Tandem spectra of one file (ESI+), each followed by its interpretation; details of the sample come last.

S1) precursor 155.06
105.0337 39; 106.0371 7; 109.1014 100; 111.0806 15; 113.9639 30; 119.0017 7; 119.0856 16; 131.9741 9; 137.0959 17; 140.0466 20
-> Unassigned. Eluted at 2.7 min.

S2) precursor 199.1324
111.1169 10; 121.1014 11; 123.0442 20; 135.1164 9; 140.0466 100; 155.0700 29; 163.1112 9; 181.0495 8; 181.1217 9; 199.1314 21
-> By mass alone: 155.0700 C8H11O3+, 135.1164 C10H15+, 111.1169 C8H15+. Eluted at 2.9 min.

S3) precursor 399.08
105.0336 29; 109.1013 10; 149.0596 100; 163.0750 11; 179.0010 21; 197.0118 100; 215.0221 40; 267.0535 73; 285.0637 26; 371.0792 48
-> By mass alone: 109.1013 C8H13+. Eluted at 4.8 min.

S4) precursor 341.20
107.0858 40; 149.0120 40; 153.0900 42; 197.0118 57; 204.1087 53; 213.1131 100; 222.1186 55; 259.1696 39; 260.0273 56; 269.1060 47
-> By mass alone: 107.0858 C8H11+. Eluted at 3.5 min.

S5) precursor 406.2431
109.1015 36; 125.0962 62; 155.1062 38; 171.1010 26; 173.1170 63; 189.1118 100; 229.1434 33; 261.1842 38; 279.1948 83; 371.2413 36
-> By mass alone: 173.1170 C9H17O3+, 125.0962 C8H13O+, 109.1015 C8H13+. Eluted at 4.0 min.

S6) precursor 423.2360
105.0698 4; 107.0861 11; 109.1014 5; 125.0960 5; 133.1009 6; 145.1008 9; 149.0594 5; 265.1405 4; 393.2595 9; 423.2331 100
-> By mass alone: 145.1008 C11H13+, 133.1009 C10H13+, 125.0960 C8H13O+, 109.1014 C8H13+, 107.0861 C8H11+, 105.0698 C8H9+. Eluted at 4.6 min.

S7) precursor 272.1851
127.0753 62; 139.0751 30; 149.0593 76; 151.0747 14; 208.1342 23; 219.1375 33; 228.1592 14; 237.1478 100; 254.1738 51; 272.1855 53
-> By mass alone: 127.0753 C7H11O2+. Eluted at 3.0 min.

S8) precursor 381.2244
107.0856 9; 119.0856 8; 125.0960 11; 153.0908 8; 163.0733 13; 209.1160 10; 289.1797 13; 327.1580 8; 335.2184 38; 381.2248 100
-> By mass alone: 125.0960 C8H13O+, 119.0856 C9H11+, 107.0856 C8H11+. Eluted at 4.2 min.

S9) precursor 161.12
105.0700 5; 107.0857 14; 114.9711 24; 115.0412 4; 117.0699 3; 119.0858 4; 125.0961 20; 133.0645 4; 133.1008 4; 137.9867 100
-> By mass alone: 107.0857 C8H11+. Eluted at 2.3 min.

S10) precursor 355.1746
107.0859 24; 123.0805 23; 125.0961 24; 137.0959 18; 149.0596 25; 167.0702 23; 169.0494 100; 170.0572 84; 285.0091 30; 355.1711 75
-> By mass alone: 137.0959 C9H13O+, 125.0961 C8H13O+, 123.0805 C8H11O+, 107.0859 C8H11+. Eluted at 3.2 min.

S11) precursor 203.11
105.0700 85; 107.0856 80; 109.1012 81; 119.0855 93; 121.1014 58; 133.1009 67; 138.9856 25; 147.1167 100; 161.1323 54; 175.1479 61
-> By mass alone: 109.1012 C8H13+. Eluted at 3.8 min.

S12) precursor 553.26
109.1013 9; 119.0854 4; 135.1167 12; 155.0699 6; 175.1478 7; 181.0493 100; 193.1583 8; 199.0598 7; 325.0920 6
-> By mass alone: 135.1167 C10H15+, 109.1013 C8H13+. Eluted at 3.5 min.

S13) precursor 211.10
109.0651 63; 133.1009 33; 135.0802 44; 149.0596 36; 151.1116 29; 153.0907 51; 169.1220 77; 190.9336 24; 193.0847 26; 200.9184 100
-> By mass alone: 133.1009 C10H13+. Eluted at 1.0 min.

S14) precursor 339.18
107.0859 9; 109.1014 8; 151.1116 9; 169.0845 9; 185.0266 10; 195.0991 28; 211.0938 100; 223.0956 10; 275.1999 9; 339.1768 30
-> By mass alone: 151.1116 C10H15O+, 109.1014 C8H13+, 107.0859 C8H11+. Eluted at 4.5 min.

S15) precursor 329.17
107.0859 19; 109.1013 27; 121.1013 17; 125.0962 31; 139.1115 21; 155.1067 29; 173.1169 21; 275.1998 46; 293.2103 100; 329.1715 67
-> By mass alone: 155.1067 C9H15O2+, 139.1115 C9H15O+, 125.0962 C8H13O+, 109.1013 C8H13+, 107.0859 C8H11+. Eluted at 4.4 min.

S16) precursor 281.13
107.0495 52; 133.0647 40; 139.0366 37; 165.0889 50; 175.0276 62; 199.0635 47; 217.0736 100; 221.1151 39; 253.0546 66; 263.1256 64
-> By mass alone: 107.0495 C7H7O+. Eluted at 2.3 min.

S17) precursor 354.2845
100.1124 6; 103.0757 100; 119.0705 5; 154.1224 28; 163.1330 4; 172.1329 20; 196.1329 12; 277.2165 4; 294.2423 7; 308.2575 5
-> By mass alone: 154.1224 C9H16NO+, 103.0757 C5H11O2+, 100.1124 C6H14N+. Eluted at 4.8 min.

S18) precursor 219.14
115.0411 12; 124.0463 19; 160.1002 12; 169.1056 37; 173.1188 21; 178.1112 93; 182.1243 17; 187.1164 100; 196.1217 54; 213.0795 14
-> Not annotated. Eluted at 5.0 min.

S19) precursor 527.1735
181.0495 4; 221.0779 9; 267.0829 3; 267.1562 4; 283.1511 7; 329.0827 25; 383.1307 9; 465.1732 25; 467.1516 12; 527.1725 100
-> No confident match or formula. Eluted at 2.1 min.

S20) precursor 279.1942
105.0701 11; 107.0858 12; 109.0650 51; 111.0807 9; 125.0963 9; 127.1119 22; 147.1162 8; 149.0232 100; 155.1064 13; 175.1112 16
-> By mass alone: 155.1064 C9H15O2+, 147.1162 C11H15+, 127.1119 C8H15O+, 125.0963 C8H13O+, 111.0807 C7H11O+, 109.0650 C7H9O+, 107.0858 C8H11+, 105.0701 C8H9+. Eluted at 3.2 min.

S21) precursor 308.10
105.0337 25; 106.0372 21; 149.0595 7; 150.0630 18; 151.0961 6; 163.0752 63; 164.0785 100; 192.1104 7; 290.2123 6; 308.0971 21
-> Unknown. Eluted at 5.2 min.

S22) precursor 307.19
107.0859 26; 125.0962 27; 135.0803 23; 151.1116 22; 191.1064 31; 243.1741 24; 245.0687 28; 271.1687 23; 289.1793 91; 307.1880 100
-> By mass alone: 151.1116 C10H15O+, 135.0803 C9H11O+, 125.0962 C8H13O+, 107.0859 C8H11+. Eluted at 4.5 min.

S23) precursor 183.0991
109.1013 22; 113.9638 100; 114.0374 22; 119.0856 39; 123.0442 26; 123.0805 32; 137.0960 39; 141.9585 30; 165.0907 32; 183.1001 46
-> By mass alone: 123.0442 C7H7O2+. Eluted at 2.2 min.

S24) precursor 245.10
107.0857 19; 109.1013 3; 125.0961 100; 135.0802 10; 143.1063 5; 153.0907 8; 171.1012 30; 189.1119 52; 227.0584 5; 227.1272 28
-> By mass alone: 135.0802 C9H11O+, 125.0961 C8H13O+, 107.0857 C8H11+. Eluted at 2.7 min.

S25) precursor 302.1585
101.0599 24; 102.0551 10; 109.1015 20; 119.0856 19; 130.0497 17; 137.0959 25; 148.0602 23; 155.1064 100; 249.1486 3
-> By mass alone: 155.1064 C9H15O2+, 137.0959 C9H13O+, 130.0497 C5H8NO3+, 119.0856 C9H11+, 109.1015 C8H13+, 102.0551 C4H8NO2+, 101.0599 C5H9O2+. Eluted at 2.9 min.

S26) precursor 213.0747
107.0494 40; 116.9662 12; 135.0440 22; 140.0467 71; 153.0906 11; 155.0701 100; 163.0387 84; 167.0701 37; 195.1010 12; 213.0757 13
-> By mass alone: 155.0701 C8H11O3+, 107.0494 C7H7O+. Eluted at 1.0 min.

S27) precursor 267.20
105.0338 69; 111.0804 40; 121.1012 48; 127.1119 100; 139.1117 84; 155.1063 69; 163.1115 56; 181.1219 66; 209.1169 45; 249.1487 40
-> No confident match or formula. Eluted at 3.5 min.

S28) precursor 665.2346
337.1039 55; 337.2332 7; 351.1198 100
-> Unknown. Eluted at 5.1 min.

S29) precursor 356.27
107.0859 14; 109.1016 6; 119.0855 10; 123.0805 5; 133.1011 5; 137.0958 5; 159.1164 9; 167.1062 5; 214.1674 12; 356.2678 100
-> By mass alone: 159.1164 C12H15+, 137.0958 C9H13O+, 133.1011 C10H13+, 123.0805 C8H11O+, 119.0855 C9H11+, 109.1016 C8H13+, 107.0859 C8H11+. Eluted at 4.3 min.

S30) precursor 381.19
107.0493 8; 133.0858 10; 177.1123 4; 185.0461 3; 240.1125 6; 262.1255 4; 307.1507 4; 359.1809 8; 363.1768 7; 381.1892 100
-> By mass alone: 133.0858 C6H13O3+, 107.0493 C7H7O+. Commonly read as 133.0858 (polyethylene glycol unit), though other structures fit. Eluted at 2.9 min.

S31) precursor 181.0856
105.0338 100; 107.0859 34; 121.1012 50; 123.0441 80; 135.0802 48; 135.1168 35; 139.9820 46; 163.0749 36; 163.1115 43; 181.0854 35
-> By mass alone: 135.0802 C9H11O+, 123.0441 C7H7O2+, 107.0859 C8H11+. Eluted at 3.0 min.

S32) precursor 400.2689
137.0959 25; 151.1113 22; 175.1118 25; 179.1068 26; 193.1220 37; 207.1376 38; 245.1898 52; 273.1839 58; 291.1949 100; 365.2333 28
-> By mass alone: 137.0959 C9H13O+. Eluted at 4.6 min.

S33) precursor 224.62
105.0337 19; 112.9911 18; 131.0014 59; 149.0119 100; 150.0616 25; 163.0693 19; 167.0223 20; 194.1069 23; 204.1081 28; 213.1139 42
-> No confident match or formula. Eluted at 5.2 min.

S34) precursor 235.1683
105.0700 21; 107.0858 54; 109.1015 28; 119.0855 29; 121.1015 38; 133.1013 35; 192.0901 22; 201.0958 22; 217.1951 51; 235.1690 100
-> By mass alone: 133.1013 C10H13+, 119.0855 C9H11+, 109.1015 C8H13+, 107.0858 C8H11+, 105.0700 C8H9+. Eluted at 4.7 min.

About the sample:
The study covers: Homo sapiens, Felis catus
Acquired on: qExactive
Preparation in this study: Swabs extracted 2 h in 70% methanol, dried, redissolved in methanol; Vanquish UHPLC C18 Kinetex column, water/acetonitrile with 0.1% formic acid gradient, QExactive positive mode data-dependent MS/MS.
Method: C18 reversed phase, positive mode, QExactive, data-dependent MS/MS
Extract: 70% methanol swab extract
Dataset: Fermentation Festival Samples GNPS
